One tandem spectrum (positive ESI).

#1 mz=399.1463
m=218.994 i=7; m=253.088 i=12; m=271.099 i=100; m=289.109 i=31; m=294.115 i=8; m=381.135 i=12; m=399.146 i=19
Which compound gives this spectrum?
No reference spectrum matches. Ranked ion formulas (unconfirmed): C22H24ClN2O3+ (score 0.49, explains 93%). Precursor loses H2O to 381.135, C6H10O4 to 253.088. RT = 507 s

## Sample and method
Instrument: LTQ Orbitrap Elite
Run details: run type: blank
Dataset: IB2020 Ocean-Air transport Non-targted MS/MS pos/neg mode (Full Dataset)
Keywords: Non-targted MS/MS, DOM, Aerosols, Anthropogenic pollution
